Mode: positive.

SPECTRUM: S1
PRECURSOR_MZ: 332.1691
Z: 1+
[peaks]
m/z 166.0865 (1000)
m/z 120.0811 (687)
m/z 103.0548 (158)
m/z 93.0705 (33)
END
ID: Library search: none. Formula candidates: C15H26NO7+ (score 0.54, explains 100%); C19H26NO2S+ (score 0.10, explains 100%). Under C15H26NO7+: main product ions: 166.0865 C9H12NO2+, 120.0811 C8H10N+, 103.0548 C8H7+. RT = 423 s

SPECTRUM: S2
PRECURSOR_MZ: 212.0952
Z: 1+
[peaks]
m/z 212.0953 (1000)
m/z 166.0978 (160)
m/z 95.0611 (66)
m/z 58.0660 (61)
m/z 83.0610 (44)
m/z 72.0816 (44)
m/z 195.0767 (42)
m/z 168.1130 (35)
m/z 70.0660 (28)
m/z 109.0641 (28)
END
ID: Best ion formula, uncertain: C7H18NO4S+. A better scan would help confirm this. RT = 425 s

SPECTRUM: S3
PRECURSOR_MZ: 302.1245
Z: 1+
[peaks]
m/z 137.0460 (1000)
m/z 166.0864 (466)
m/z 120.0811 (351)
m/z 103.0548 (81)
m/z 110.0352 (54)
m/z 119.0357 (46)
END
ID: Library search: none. No formula scored well. Small ions: 120.0811 C8H10N+, 103.0548 C8H7+. Commonly read as 120.0811 (phenylalanine immonium), though other structures fit. RT = 428 s

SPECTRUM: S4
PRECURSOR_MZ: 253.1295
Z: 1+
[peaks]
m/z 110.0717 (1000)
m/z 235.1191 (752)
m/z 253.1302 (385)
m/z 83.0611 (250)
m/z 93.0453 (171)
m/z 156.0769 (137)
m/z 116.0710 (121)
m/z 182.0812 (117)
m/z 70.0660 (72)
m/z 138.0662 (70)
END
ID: [M+H]+ of C11H16N4O3; a weak lead is Histidylproline, NC(Cc1c[nH]cn1)C(=O)N1CCCC1C(=O)O or something close to it. Class: Carboxylic acids and derivatives. Estimated probability 0.54. RT = 434 s.
Annotated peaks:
  70.0660 = C4H8N+ loss of C7H9N3O3
  83.0611 = C4H7N2+ loss of C7H10N2O3
  93.0453 = C5H5N2+ loss of C6H12N2O3
  110.0717 = C5H8N3+ loss of C6H9NO3
  116.0710 = C5H10NO2+ loss of C6H7N3O
  138.0662 = C6H8N3O+ loss of C5H9NO2
  156.0769 = C6H10N3O2+ loss of C5H7NO
  182.0812 = C9H12NO3+ loss of C2H5N3
  235.1191 = C11H15N4O2+ loss of H2O
  253.1302 = precursor
Structure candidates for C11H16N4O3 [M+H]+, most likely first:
  Histidylproline, NC(Cc1c[nH]cn1)C(=O)N1CCCC1C(=O)O (0.54)
  Pro-His, O=C(O)C(Cc1cnc[nH]1)NC(=O)C1CCCN1 (0.03)
  not listed (0.43)

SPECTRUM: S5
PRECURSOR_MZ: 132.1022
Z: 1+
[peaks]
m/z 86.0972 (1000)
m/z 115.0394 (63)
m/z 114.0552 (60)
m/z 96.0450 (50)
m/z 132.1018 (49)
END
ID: [M+H]+ of C6H13NO2; probably Leucine, CC(C)CC(N)C(=O)O or a near isomer. Class: Carboxylic acids and derivatives. Estimated probability 0.79. RT = 437 s.
Annotated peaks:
  86.0972 = C5H12N+ loss of CH2O2
  132.1018 = precursor
Structure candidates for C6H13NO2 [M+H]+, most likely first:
  Leucine, CC(C)CC(N)C(=O)O (0.79)
  not listed (0.21)

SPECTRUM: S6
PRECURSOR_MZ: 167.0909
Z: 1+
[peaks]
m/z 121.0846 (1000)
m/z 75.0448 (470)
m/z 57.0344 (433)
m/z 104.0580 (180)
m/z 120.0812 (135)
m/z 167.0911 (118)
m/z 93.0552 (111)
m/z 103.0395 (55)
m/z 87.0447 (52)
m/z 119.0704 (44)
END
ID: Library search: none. No formula scored well. Mass differences fit CH2O2 to 121.0846. Small ions: 93.0552 C3H9O3+, 75.0448 C3H7O2+. RT = 438 s

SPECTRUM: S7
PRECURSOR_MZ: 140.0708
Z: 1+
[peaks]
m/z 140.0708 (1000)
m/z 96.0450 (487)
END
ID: C7H10NO2+; most likely C7H9NO2 as [M+H]+. No structure assigned. Estimated probability 0.83. RT = 443 s.
Annotated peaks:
  96.0450 = C5H6NO+ loss of C2H4O
  140.0708 = precursor

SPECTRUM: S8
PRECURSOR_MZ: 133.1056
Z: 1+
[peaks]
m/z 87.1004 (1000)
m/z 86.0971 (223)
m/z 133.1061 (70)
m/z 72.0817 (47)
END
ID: The ion is C6H14NO2+. The selected precursor is its M+1 isotope peak. RT = 443 s

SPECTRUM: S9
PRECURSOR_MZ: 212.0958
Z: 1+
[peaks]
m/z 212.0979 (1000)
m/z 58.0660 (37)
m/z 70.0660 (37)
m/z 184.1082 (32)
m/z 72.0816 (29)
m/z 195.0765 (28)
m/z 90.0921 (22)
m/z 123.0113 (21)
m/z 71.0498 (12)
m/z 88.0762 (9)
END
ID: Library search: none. No formula scored well. Small ions: 90.0921 C4H12NO+, 88.0762 C4H10NO+, 72.0816 C4H10N+, 70.0660 C4H8N+, 58.0660 C3H8N+. Commonly read as 70.0660 (proline immonium), though other structures fit. RT = 451 s

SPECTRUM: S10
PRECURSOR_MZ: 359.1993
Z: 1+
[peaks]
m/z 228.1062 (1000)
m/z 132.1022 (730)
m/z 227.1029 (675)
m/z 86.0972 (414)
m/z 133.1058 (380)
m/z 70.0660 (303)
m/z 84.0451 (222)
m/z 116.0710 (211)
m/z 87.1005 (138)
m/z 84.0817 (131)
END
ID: C16H28N3O6+; most likely C16H27N3O6 as [M+H]+. No structure assigned. Class: Carboxylic acids and derivatives. The selected precursor is its M+1 isotope peak. Estimated probability 0.92. The spectrum may be mixed. RT = 457 s

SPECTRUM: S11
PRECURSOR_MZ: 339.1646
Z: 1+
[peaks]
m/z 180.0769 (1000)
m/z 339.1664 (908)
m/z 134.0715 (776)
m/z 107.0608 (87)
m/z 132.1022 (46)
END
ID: Best ion formula, uncertain: C15H23N4O5+. Estimated probability 0.53. The spectrum may be mixed. RT = 463 s.
Annotated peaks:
  107.0608 = C6H7N2+
  132.1022 = C6H14NO2+
  134.0715 = C7H8N3+
  180.0769 = C8H10N3O2+ loss of C7H13NO3
  339.1664 = precursor

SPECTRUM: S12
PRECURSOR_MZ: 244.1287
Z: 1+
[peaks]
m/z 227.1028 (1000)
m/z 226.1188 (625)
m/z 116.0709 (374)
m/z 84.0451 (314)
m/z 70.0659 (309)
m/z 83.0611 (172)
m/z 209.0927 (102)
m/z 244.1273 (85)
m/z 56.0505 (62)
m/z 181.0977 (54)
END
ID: [M+H]+ of C10H17N3O4; a weak lead is glutaminylproline, NC(=O)CCC(N)C(=O)N1CCCC1C(=O)O or something close to it. Estimated probability 0.52. RT = 463 s.
Annotated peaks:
  56.0505 = C3H6N+ loss of C7H12N2O4
  70.0659 = C4H8N+ loss of C6H10N2O4
  83.0611 = C4H7N2+ loss of C6H11NO4
  84.0451 = C4H6NO+ loss of C6H12N2O3
  116.0709 = C5H10NO2+ loss of C5H8N2O2
  181.0977 = C9H13N2O2+ loss of CH5NO2
  209.0927 = C10H13N2O3+ loss of H2O + NH3
  226.1188 = C10H16N3O3+ loss of H2O
  227.1028 = C10H15N2O4+ loss of NH3
  244.1273 = precursor
Structure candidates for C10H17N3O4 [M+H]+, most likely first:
  glutaminylproline, NC(=O)CCC(N)C(=O)N1CCCC1C(=O)O (0.40)
  not listed (0.60)

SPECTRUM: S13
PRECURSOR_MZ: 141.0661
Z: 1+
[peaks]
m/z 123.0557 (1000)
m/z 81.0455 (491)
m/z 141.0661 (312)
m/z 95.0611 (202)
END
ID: [M+H]+ of C6H8N2O2; best candidate, uncertain: imidazole propionate, O=C(O)CCc1c[nH]cn1. Class: Azoles. Estimated probability 0.53. RT = 472 s.
Annotated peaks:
  81.0455 = C4H5N2+ loss of C2H4O2
  95.0611 = C5H7N2+ loss of CH2O2
  123.0557 = C6H7N2O+ loss of H2O
  141.0661 = precursor
Structure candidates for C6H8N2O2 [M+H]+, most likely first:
  imidazole propionate, O=C(O)CCc1c[nH]cn1 (0.53)
  2-(1,2-dihydropyrazin-2-yl)acetic acid, O=C(O)CC1C=NC=CN1 (0.05)
  not listed (0.42)

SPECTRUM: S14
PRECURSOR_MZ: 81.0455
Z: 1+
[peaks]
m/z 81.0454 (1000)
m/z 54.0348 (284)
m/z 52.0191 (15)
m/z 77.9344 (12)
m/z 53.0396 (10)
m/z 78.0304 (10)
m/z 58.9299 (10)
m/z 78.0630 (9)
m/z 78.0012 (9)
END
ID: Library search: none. Formula candidates: C4H5N2+ (score 0.59, explains 53%). If right, neutral C4H4N2, [M+H]+. Under C4H5N2+: peaks explained: 54.0348 C3H4N+, 52.0191 C3H2N+. Mass differences fit HCN to 54.0348. RT = 472 s

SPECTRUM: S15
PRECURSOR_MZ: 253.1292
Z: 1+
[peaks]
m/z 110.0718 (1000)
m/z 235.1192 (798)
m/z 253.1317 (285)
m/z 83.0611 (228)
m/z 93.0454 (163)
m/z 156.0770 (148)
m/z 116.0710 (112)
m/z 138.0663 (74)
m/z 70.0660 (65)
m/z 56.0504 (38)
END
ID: [M+H]+ of C11H16N4O3; a weak lead is Histidylproline, NC(Cc1c[nH]cn1)C(=O)N1CCCC1C(=O)O or something close to it. Class: Carboxylic acids and derivatives. Estimated probability 0.54. RT = 478 s.
Annotated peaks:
  70.0660 = C4H8N+ loss of C7H9N3O3
  83.0611 = C4H7N2+ loss of C7H10N2O3
  93.0454 = C5H5N2+ loss of C6H12N2O3
  110.0718 = C5H8N3+ loss of C6H9NO3
  116.0710 = C5H10NO2+ loss of C6H7N3O
  138.0663 = C6H8N3O+ loss of C5H9NO2
  156.0770 = C6H10N3O2+ loss of C5H7NO
  235.1192 = C11H15N4O2+ loss of H2O
  253.1317 = precursor
Structure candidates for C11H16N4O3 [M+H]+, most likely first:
  Histidylproline, NC(Cc1c[nH]cn1)C(=O)N1CCCC1C(=O)O (0.54)
  Pro-His, O=C(O)C(Cc1cnc[nH]1)NC(=O)C1CCCN1 (0.03)
  not listed (0.43)

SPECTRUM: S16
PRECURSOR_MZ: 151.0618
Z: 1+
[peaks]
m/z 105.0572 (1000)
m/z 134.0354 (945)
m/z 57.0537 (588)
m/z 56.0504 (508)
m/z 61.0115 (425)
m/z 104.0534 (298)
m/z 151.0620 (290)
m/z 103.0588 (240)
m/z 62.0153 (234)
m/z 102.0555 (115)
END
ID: The ion is C5H12NO2S+. The selected precursor is its M+1 isotope peak. RT = 490 s

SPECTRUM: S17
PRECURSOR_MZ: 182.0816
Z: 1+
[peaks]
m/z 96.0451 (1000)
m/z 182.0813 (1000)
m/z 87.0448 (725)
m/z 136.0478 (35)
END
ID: Best ion formula, uncertain: C9H12NO3+. Estimated probability 0.55. RT = 492 s.
Annotated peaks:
  87.0448 = C4H7O2+ loss of C5H5NO
  96.0451 = C5H6NO+ loss of C4H6O2
  182.0813 = precursor

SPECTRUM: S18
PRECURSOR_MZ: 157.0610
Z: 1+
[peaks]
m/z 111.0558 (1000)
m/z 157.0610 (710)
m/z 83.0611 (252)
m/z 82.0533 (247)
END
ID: Likely O=C(O)C(O)Cc1c[nH]cn1 (C6H8N2O3, [M+H]+). Class: Azoles. Estimated probability 0.81. RT = 500 s.
Annotated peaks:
  83.0611 = C4H7N2+ (piece *Cc1c[nH]cn1)
  111.0558 = C5H7N2O+ loss of CH2O2
  157.0610 = precursor
Structure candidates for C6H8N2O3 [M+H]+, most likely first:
  O=C(O)C(O)Cc1c[nH]cn1 (0.81)
  not listed (0.19)

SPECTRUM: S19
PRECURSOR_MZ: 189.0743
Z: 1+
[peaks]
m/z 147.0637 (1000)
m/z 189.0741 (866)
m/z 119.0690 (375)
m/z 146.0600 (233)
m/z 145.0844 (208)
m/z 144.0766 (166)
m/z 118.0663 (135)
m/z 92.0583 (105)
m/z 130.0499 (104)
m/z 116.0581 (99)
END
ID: Likely siloxane background ion. Estimated probability 0.95. RT = 502 s

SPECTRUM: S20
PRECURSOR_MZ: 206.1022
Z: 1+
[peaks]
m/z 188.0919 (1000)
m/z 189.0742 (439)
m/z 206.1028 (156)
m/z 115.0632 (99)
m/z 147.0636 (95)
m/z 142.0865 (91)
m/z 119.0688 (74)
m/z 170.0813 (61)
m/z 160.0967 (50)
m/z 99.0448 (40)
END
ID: C8H16NO5+; most likely C8H15NO5 as [M+H]+. No structure assigned. Estimated probability 0.83. RT = 513 s.
Annotated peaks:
  142.0865 = C7H12NO2+ loss of CH2O2 + H2O
  160.0967 = C7H14NO3+ loss of CH2O2
  170.0813 = C8H12NO3+ loss of 2 H2O
  188.0919 = C8H14NO4+ loss of H2O
  206.1028 = precursor

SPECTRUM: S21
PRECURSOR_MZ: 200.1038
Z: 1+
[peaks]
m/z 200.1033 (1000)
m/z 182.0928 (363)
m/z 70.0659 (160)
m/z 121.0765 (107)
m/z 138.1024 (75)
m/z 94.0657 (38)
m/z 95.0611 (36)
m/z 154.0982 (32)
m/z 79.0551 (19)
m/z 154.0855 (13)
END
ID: C8H14N3O3+; most likely C8H13N3O3 as [M+H]+. No structure assigned. Class: Carboxylic acids and derivatives. Estimated probability 0.73. RT = 524 s.
Annotated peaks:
  70.0659 = C4H8N+ loss of C4H6N2O3
  79.0551 = C6H7+ loss of C2H7N3O3
  94.0657 = C6H8N+ loss of C2H6N2O3
  95.0611 = C5H7N2+ loss of C3H7NO3
  121.0765 = C7H9N2+ loss of CH5NO3
  138.1024 = C7H12N3+ loss of CH2O3
  154.0982 = C7H12N3O+ loss of CH2O2
  182.0928 = C8H12N3O2+ loss of H2O
  200.1033 = precursor

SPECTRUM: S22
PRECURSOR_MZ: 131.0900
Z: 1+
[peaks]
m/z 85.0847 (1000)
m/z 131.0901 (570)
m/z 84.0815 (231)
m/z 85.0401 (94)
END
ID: The ion is C6H12NO2+. The selected precursor is its M+1 isotope peak. RT = 536 s

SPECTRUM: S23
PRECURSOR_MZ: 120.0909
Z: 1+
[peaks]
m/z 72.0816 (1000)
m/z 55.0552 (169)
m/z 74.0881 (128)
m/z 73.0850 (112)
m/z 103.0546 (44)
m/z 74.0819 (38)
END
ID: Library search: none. No formula scored well. Small ions: 72.0816 C4H10N+, 55.0552 C4H7+. RT = 543 s

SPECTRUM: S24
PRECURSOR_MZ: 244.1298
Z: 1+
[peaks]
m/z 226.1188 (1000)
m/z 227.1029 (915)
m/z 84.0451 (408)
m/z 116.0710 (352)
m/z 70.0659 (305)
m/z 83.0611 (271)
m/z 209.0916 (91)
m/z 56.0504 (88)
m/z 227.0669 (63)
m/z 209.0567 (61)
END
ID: [M+H]+ of C10H17N3O4; a weak lead is glutaminylproline, NC(=O)CCC(N)C(=O)N1CCCC1C(=O)O or something close to it. Class: Carboxylic acids and derivatives. Estimated probability 0.52. RT = 556 s.
Annotated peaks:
  56.0504 = C3H6N+ loss of C7H12N2O4
  70.0659 = C4H8N+ loss of C6H10N2O4
  83.0611 = C4H7N2+ loss of C6H11NO4
  84.0451 = C4H6NO+ loss of C6H12N2O3
  116.0710 = C5H10NO2+ loss of C5H8N2O2
  209.0916 = C10H13N2O3+ loss of H2O + NH3
  226.1188 = C10H16N3O3+ loss of H2O
  227.1029 = C10H15N2O4+ loss of NH3
Structure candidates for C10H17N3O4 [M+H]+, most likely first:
  glutaminylproline, NC(=O)CCC(N)C(=O)N1CCCC1C(=O)O (0.36)
  not listed (0.64)

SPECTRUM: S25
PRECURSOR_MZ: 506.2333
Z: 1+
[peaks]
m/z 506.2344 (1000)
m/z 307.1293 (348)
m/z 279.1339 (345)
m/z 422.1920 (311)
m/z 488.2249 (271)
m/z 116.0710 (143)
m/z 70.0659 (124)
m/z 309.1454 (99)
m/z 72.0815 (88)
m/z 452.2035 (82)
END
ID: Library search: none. Formula candidates: C25H36N3O6S+ (score 0.20, explains 93%). Mass differences fit H2O to 488.2249. Small ions: 116.0710 C5H10NO2+, 72.0815 C4H10N+, 70.0659 C4H8N+. Commonly read as 70.0659 (proline immonium), though other structures fit. The spectrum may be mixed. RT = 562 s

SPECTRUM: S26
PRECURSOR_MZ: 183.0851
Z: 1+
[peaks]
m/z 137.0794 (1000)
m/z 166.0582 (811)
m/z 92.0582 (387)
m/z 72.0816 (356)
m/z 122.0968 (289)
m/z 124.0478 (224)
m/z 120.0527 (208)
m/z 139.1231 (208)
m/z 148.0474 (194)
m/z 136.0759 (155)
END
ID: The ion is C9H12NO3+. The selected precursor is its M+1 isotope peak. RT = 568 s

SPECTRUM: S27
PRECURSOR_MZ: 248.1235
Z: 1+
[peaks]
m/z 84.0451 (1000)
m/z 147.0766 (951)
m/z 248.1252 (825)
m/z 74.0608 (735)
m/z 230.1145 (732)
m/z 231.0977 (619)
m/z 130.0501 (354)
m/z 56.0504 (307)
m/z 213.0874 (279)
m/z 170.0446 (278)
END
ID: [M+H]+ of C9H17N3O5; a weak lead is H-thr-gln-oh, CC(O)C(N)C(=O)NC(CCC(N)=O)C(=O)O or something close to it. Class: Carboxylic acids and derivatives. Estimated probability 0.55. RT = 579 s.
Annotated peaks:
  56.0504 = C3H6N+ loss of C6H12N2O5
  74.0608 = C3H8NO+ loss of C6H10N2O4
  84.0451 = C4H6NO+ loss of C5H12N2O4
  130.0501 = C5H8NO3+ loss of C4H10N2O2
  147.0766 = C5H11N2O3+ loss of C4H7NO2
  170.0446 = C7H8NO4+ loss of C2H10N2O
  213.0874 = C9H13N2O4+ loss of H2O + NH3
  230.1145 = C9H16N3O4+ loss of H2O
  231.0977 = C9H15N2O5+ loss of NH3
  248.1252 = precursor
Structure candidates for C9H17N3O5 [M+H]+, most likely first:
  H-thr-gln-oh, CC(O)C(N)C(=O)NC(CCC(N)=O)C(=O)O (0.55)
  not listed (0.45)

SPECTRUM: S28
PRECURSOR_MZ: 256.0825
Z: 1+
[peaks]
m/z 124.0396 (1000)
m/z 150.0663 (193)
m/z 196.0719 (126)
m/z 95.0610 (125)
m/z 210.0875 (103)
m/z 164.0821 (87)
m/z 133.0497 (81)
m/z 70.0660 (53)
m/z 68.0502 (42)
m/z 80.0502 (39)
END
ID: Likely ribosylnicotinic acid, O=C([O-])c1ccc[n+](C2OC(CO)C(O)C2O)c1 (C11H14NO6, [M]+). Class: Organooxygen compounds. Estimated probability 0.80. The spectrum may be mixed. RT = 580 s.
Annotated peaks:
  68.0502 = C4H6N+ loss of C7H8O6
  70.0660 = C4H8N+ loss of C7H6O6
  124.0396 = C6H6NO2+ (piece *[n+]1cccc(C(=O)[O-])c1)
  133.0497 = C5H9O4+ (piece *C1OC(CO)C(O)C1O)
Structure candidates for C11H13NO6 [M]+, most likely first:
  ribosylnicotinic acid, O=C([O-])c1ccc[n+](C2OC(CO)C(O)C2O)c1 (0.80)
  not listed (0.20)

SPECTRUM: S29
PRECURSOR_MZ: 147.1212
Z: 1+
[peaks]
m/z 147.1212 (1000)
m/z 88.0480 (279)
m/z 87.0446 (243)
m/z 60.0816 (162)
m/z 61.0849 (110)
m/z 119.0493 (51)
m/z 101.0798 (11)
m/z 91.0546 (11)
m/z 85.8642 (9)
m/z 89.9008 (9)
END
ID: Best ion formula, uncertain: C7H16NO2+. The selected precursor is its M+1 isotope peak. RT = 585 s

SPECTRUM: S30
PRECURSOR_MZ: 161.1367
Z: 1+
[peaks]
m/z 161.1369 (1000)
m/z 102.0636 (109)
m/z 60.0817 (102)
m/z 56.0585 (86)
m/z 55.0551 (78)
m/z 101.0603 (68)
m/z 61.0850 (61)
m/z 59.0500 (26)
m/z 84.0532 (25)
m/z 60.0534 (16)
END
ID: The ion is C8H18NO2+. The selected precursor is its M+1 isotope peak. Estimated probability 0.98. RT = 590 s

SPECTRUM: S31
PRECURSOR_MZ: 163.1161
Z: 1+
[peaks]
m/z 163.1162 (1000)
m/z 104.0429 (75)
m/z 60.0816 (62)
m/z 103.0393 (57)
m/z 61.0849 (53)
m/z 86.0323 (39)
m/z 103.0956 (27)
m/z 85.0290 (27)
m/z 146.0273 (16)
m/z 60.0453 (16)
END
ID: The ion is C7H16NO3+. The selected precursor is its M+1 isotope peak. RT = 591 s

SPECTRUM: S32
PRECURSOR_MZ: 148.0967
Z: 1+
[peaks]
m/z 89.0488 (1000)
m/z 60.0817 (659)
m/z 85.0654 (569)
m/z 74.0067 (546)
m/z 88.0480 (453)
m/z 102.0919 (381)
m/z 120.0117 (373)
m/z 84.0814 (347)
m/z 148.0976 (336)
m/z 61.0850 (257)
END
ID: The ion is C6H14NO3+. The spectrum may be mixed. RT = 596 s

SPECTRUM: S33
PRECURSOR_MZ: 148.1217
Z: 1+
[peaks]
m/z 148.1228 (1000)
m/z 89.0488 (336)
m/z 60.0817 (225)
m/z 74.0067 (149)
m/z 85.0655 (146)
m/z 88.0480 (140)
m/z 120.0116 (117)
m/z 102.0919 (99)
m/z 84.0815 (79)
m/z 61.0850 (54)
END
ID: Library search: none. No formula scored well. Mass differences fit C3H9N to 89.0488. Small ions: 102.0919 C5H12NO+. The spectrum may be mixed. RT = 597 s

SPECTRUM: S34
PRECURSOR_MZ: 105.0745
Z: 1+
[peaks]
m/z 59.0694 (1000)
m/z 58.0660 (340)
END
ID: Best ion formula, uncertain: C4H10NO2+. The selected precursor is its M+1 isotope peak. RT = 614 s

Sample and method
Organism or sample type: Homo sapiens
Acquired on: Thermo Q Exactive HF hybrid Orbitrap
Study design: Global polar stool metabolomics in children at high risk of peanut allergy, comparing those who developed peanut allergy with those who stayed tolerant. Stool was sampled in infancy and again in mid-childhood from the same children.
Material: feces
Time: infancy
Clinical group: peanut allergic
Run details: chromatography: HILIC; SeQuant ZIC-pHILIC (150 x 2.1 mm,5um); allergic infant: Allergic infant
Title: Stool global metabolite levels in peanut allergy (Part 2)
